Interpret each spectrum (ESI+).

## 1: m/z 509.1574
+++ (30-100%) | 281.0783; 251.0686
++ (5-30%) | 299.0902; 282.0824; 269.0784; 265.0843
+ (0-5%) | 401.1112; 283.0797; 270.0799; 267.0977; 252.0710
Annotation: C29H26NaO7+; most likely C29H26O7 as [M+Na]+. No structure assigned. A better scan would help confirm this. Eluted at 4.7 min.

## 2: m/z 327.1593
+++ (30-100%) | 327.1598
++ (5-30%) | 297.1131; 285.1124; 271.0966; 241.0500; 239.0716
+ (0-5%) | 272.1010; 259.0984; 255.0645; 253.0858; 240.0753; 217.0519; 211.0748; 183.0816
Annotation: Neutral losses: C3H6 to 285.1124, C4H8 to 271.0966. C20H23O4+; most likely C20H22O4 as [M+H]+. No structure assigned. Eluted at 4.8 min.
Candidates for C20H22O4 [M+H]+, with the chance of each: Dentatin, C=CC(C)(C)c1c2c(c(OC)c3ccc(=O)oc13)C=CC(C)(C)O2 (0.29); C=CC(C)(C)c1c(OC)c2c(c3ccc(=O)oc13)OC(C)(C)C=C2 (0.17); other (0.54)

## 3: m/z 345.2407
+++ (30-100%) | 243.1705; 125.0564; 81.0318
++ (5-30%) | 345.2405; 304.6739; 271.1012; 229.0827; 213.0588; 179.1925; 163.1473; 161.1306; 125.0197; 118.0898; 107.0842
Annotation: Best ion formula, uncertain: C20H34NaO3+. Eluted at 4.8 min.

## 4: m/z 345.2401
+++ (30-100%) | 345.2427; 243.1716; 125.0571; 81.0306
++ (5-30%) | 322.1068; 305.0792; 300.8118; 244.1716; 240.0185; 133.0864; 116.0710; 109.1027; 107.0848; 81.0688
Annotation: Fragments with one fitting formula: 133.0864 C6H13O3+, 116.0710 C5H10NO2+, 107.0848 C8H11+. Eluted at 4.8 min.

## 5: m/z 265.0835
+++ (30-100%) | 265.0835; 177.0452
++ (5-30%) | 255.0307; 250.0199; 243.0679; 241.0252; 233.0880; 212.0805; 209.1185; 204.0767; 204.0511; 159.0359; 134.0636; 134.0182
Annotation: Composition C15H14NaO3+; not identified further. This ion alone may not settle the call. Some main peaks are unassigned, so the spectrum may be mixed. Eluted at 4.8 min.

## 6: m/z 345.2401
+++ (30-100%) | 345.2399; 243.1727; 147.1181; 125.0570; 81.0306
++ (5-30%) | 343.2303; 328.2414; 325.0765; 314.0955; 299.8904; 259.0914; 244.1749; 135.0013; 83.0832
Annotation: Best ion formula, uncertain: C20H34NaO3+. Eluted at 4.8 min.

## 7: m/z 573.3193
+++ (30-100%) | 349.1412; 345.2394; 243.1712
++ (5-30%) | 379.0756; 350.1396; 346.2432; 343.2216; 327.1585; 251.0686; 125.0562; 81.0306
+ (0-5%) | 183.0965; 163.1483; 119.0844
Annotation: Fragments: 349.1412 C20H22NaO4+, 345.2394 C20H34NaO3+. Best ion formula, uncertain: C34H46NaO6+. Eluted at 4.9 min.

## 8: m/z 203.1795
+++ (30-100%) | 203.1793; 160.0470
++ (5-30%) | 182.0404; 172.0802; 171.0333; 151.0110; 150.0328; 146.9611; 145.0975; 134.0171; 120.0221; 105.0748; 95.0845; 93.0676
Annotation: Best ion formula, uncertain: C15H23+. A better scan would help confirm this. Some main peaks are unassigned, so the spectrum may be mixed. Eluted at 4.9 min.

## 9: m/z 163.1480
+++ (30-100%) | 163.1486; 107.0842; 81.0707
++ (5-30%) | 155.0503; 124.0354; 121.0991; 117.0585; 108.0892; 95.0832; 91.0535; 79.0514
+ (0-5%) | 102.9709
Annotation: Neutral losses: C4H8 to 107.0842. Composition C12H19+; not identified further. A better scan would help confirm this. Eluted at 4.9 min.

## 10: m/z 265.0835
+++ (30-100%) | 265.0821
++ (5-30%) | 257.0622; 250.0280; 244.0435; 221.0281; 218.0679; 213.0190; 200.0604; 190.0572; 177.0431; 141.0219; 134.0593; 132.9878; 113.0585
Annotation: Composition C15H14NaO3+; not identified further. This ion alone may not settle the call. Eluted at 4.9 min.

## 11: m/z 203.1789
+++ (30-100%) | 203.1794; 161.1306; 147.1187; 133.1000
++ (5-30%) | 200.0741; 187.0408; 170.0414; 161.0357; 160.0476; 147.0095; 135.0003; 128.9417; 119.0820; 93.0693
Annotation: Neutral losses: C3H6 to 161.1306. Composition C15H23+; not identified further. A better scan would help confirm this. Some main peaks are unassigned, so the spectrum may be mixed. Eluted at 4.9 min.

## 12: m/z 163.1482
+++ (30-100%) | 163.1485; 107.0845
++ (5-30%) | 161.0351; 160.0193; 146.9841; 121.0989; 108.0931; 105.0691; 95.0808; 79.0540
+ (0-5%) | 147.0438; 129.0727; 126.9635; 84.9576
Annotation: Neutral losses: C4H8 to 107.0845. Best ion formula, uncertain: C12H19+. Eluted at 4.9 min.

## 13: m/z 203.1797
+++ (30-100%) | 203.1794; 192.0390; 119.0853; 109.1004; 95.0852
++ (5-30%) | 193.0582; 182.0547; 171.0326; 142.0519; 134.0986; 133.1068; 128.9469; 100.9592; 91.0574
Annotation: Fragments: 119.0853 C9H11+, 109.1004 C8H13+, 95.0852 C7H11+. Best ion formula, uncertain: C15H23+. Some main peaks are unassigned, so the spectrum may be mixed. Eluted at 4.9 min.

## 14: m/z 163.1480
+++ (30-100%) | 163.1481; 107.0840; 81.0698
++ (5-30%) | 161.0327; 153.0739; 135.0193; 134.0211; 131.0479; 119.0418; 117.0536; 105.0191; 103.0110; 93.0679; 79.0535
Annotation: Composition C12H19+; not identified further. A better scan would help confirm this. Eluted at 4.9 min.

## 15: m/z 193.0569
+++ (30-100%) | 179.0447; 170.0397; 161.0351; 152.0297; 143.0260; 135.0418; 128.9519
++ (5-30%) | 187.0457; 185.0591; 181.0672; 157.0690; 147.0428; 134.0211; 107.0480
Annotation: Not annotated. Eluted at 4.9 min.

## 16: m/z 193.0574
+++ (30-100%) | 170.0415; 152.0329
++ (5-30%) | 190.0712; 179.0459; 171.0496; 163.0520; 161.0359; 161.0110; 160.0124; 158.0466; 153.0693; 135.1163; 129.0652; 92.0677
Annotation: Fragments with one fitting formula: 129.0652 C5H9N2O2+. Eluted at 5.0 min.

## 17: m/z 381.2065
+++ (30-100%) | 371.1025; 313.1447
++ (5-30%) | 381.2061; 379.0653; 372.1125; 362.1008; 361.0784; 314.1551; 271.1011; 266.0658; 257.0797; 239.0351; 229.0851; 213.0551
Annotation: Neutral losses: C5H8 to 313.1447. Assigned ions: 313.1447 C19H21O4+, 229.0851 C14H13O3+. Best ion formula, uncertain: C24H29O4+. Eluted at 5.0 min.

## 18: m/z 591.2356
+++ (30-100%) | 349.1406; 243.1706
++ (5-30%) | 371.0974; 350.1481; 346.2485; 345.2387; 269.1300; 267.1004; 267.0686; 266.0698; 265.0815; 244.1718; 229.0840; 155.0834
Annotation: No annotation. Eluted at 5.0 min.

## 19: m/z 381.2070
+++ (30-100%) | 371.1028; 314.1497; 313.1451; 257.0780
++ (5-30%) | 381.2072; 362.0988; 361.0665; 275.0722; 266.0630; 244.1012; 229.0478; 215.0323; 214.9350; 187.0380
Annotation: Neutral losses: C5H8 to 313.1451. Best ion formula, uncertain: C24H29O4+. A better scan would help confirm this. Eluted at 5.0 min.

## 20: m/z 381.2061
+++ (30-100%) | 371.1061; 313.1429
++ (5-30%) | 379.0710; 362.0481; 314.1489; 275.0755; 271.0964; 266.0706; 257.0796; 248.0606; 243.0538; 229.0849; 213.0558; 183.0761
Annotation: Neutral losses: C5H8 to 313.1429. Fragments: 313.1429 C19H21O4+, 271.0964 C16H15O4+. Best ion formula, uncertain: C24H29O4+. Eluted at 5.0 min.

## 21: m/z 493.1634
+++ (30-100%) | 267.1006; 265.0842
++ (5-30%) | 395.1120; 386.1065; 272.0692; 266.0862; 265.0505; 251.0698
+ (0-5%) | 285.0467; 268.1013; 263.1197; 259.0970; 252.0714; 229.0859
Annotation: C29H26NaO6+; most likely C29H26O6 as [M+Na]+. No structure assigned. A better scan would help confirm this. Eluted at 5.2 min.

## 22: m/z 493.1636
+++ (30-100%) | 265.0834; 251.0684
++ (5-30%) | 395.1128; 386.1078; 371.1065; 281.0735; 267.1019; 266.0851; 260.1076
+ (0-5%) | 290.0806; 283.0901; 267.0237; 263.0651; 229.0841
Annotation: C29H26NaO6+; most likely C29H26O6 as [M+Na]+. No structure assigned. A better scan would help confirm this. Eluted at 5.2 min.

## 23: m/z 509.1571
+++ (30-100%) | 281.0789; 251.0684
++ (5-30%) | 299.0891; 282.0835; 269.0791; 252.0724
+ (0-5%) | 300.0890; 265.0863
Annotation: C29H26NaO7+; most likely C29H26O7 as [M+Na]+. No structure assigned. A better scan would help confirm this. Eluted at 5.2 min.

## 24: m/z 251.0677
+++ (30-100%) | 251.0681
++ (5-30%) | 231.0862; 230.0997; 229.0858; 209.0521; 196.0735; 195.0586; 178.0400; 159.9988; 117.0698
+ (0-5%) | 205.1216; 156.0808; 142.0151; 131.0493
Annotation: Composition C14H12NaO3+; not identified further. This ion alone may not settle the call. Eluted at 5.2 min.

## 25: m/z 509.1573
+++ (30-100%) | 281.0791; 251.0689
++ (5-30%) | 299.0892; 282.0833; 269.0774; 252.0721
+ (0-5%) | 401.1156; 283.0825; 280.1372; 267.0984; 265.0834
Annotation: C29H26NaO7+; most likely C29H26O7 as [M+Na]+. No structure assigned. A better scan would help confirm this. Eluted at 5.3 min.

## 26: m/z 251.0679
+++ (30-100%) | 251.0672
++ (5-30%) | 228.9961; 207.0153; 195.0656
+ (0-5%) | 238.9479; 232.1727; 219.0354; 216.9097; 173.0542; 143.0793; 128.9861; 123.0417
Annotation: Composition C14H12NaO3+; not identified further. This ion alone may not settle the call. Eluted at 5.3 min.

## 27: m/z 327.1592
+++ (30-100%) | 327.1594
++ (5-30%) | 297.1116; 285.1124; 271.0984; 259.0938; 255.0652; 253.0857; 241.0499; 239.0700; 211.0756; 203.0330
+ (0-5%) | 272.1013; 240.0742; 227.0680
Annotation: Neutral losses: C3H6 to 285.1124. Fragment formulas: 297.1116 C18H17O4+, 239.0700 C15H11O3+. C20H23O4+; most likely C20H22O4 as [M+H]+. No structure assigned. Eluted at 5.3 min.
Candidates for C20H22O4 [M+H]+, with the chance of each: Dentatin, C=CC(C)(C)c1c2c(c(OC)c3ccc(=O)oc13)C=CC(C)(C)O2 (0.29); C=CC(C)(C)c1c(OC)c2c(c3ccc(=O)oc13)OC(C)(C)C=C2 (0.17); other (0.54)

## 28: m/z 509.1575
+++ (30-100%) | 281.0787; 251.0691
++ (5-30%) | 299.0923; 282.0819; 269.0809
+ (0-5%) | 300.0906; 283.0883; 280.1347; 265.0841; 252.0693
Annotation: C29H26NaO7+; most likely C29H26O7 as [M+Na]+. No structure assigned. A better scan would help confirm this. Eluted at 5.3 min.

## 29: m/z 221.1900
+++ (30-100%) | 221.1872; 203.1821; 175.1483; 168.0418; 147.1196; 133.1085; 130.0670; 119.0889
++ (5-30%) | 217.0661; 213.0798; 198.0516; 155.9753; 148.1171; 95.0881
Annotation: Neutral losses: C2H6O to 175.1483. Eluted at 5.3 min.

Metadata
Mass spectrometer: maXis 4G
This injection: method: maXis 4G LC-MS; run type: blank
Dataset: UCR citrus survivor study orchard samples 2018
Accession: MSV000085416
